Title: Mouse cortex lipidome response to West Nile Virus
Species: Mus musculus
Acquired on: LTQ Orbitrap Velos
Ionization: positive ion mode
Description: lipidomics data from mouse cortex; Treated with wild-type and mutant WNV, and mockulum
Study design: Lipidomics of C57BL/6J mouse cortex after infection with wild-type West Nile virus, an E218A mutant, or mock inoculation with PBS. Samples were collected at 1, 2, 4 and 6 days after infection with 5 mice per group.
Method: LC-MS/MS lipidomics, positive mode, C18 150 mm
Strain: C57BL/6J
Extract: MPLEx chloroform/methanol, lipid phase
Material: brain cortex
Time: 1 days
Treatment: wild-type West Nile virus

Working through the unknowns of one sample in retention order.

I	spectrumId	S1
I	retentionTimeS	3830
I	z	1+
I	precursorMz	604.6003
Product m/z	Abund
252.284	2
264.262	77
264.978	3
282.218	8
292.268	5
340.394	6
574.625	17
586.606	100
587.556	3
Ion formula probably C40H78NO2+. Much of the strong signal is not assigned to this ion.

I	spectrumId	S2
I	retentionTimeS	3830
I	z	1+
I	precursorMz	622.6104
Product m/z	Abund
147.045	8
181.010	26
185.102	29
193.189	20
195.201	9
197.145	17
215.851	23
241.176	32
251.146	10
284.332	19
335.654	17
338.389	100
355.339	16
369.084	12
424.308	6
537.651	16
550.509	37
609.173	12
Ion formula probably C40H80NO3+.

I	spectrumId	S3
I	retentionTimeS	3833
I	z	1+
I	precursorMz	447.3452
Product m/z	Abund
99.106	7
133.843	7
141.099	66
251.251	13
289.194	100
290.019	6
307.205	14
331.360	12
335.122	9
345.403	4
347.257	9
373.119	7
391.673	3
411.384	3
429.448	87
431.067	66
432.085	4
Ion formula probably C28H47O4+. This scan alone may not settle the call. Much of the strong signal is not assigned to this ion.

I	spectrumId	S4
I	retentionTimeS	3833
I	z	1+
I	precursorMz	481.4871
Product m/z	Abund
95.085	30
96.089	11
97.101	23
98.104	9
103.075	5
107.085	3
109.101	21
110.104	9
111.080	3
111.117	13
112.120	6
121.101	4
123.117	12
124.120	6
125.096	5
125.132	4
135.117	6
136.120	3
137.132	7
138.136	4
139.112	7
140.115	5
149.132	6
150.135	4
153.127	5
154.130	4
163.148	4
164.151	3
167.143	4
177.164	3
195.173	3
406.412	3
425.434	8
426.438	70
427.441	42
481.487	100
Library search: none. No formula scored well. Low-mass fragments fit 167.143 C11H19O+, 163.148 C12H19+, 153.127 C10H17O+, 149.132 C11H17+, 139.112 C9H15O+, 137.132 C10H17+, 135.117 C10H15+, 125.132 C9H17+, 125.096 C8H13O+, 123.117 C9H15+, 121.101 C9H13+, 111.117 C8H15+, 109.101 C8H13+, 103.075 C5H11O2+, 97.101 C7H13+, 95.085 C7H11+.

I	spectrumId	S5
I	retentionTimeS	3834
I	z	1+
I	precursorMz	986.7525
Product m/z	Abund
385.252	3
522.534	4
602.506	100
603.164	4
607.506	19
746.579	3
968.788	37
Ion formula probably C59H105NO8P+.
Possible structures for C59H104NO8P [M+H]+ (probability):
CCC=CCC=CCC=CCC=CCCCCCCC(=O)OC(COC=CCCCCCCC=CCC=CCCCCC)COP(=O)(O)OCCNC(=O)CCCCCCCCCCCCCCC (0.10)
CCC=CCC=CCC=CCC=CCC=CCCCC(=O)OC(COC=CCCCCCCC=CCCCCCCCC)COP(=O)(O)OCCNC(=O)CCCCCCCCCCCCCCC (0.03)
CCC=CCC=CCC=CCC=CCC=CCCCC(=O)OC(COC=CCCCCCCCCC=CCCCCCC)COP(=O)(O)OCCNC(=O)CCCCCCCCCCCCCCC (0.03)
none of these (0.84)

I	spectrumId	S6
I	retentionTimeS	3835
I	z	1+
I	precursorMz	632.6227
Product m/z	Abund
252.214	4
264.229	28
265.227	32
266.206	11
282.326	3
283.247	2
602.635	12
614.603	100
Ion formula probably C42H80NO2+. The selected precursor is its M+2 isotope peak.

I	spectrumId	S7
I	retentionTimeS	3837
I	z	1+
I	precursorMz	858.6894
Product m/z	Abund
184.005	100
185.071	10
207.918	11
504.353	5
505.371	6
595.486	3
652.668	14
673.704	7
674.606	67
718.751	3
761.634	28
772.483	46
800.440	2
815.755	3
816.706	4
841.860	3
Ion formula probably C49H97NO8P+. This scan alone may not settle the call.

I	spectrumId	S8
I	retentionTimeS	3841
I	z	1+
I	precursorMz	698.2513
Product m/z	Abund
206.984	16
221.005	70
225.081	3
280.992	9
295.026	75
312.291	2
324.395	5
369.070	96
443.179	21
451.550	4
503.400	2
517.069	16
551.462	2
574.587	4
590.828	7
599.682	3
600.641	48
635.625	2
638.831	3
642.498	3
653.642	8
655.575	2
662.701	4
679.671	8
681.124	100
Reads as siloxane background ion. This scan alone may not settle the call.

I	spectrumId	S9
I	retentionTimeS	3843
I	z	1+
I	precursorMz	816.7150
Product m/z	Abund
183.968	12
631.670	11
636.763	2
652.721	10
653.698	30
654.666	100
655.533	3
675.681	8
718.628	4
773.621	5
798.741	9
Ion formula probably C48H96NO8+. The selected precursor is its M+2 isotope peak.

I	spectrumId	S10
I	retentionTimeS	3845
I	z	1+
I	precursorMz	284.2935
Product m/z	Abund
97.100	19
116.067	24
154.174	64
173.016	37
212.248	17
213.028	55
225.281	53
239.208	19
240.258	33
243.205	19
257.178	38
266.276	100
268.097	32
Ion formula probably C18H38NO+.

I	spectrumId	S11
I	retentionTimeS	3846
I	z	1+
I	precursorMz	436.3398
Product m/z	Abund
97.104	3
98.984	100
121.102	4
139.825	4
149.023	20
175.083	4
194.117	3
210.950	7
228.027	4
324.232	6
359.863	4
Ion formula probably C26H46NO4+. Much of the strong signal is not assigned to this ion.

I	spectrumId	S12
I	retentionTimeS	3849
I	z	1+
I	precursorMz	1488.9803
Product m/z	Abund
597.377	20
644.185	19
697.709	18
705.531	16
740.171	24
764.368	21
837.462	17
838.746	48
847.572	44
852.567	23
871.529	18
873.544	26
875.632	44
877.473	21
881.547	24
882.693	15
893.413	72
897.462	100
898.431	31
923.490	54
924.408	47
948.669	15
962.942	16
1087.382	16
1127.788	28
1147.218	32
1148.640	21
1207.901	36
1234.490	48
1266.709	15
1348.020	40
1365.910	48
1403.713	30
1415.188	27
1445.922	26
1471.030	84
Ion formula probably C83H144NO17P2+. Much of the strong signal is not assigned to this ion.

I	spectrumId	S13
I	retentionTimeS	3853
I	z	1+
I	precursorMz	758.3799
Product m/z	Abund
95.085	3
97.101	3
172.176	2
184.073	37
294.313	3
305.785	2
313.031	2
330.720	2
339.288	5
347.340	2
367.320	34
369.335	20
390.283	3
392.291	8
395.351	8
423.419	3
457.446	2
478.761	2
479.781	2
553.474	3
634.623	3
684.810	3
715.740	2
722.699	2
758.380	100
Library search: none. No formula scored well. Low-mass fragments fit 97.101 C7H13+, 95.085 C7H11+.

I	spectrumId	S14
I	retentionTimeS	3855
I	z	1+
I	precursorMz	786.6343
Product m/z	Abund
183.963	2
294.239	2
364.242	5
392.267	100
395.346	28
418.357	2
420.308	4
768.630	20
Ion formula probably C45H89NO7P+.

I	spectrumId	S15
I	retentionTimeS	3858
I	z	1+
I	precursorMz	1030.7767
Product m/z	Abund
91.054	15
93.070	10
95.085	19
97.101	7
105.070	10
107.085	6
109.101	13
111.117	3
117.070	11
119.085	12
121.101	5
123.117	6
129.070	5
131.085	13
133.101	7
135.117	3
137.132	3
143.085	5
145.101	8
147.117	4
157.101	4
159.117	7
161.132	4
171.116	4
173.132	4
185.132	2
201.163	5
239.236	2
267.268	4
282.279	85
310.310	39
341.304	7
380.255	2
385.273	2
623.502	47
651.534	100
Ion formula probably C61H109NO9P+. This scan alone may not settle the call.
Peak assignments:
91.054: C7H7+
93.070: C7H9+
95.085: C7H11+
97.101: C7H13+
105.070: C8H9+
107.085: C8H11+
109.101: C8H13+
117.070: C9H9+
119.085: C9H11+
121.101: C9H13+
123.117: C9H15+
129.070: C10H9+
131.085: C10H11+
133.101: C10H13+
143.085: C11H11+
145.101: C11H13+
157.101: C12H13+
159.117: C12H15+
201.163: C15H21+
267.268: C18H35O+
282.279: C18H36NO+
310.310: C20H40NO+
341.304: C21H41O3+
Possible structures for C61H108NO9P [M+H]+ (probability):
CCC=CCC=CCC=CCCCCCCCCCC(=O)OCC(COP(=O)(O)OCCNC(=O)CCCCCCCCCCCCCCC)OC(=O)CCCCCCCCCC=CCC=CCC=CCC (0.06)
CCC=CCC=CCC=CCC=CCC=CCC=CCCCCCCCCCCCCCCCCC(=O)OCC(COP(=O)(O)OCCNC(=O)CCCCCCCCCCCCCCC)OC(=O)CCC (0.03)
CCC=CCC=CCC=CCCCCCCCCCC(=O)OC(COC(=O)CCCCCCC=CCC=CCC=CCCCCC)COP(=O)(O)OCCNC(=O)CCCCCCCCCCCCCCC (0.03)
none of these (0.88)

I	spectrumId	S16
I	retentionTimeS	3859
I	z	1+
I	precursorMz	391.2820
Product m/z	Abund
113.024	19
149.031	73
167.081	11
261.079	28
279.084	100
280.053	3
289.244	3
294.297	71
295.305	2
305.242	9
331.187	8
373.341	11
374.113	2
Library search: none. No formula scored well. Low-mass fragments fit 167.081 C8H11N2O2+, 113.024 C5H5O3+.
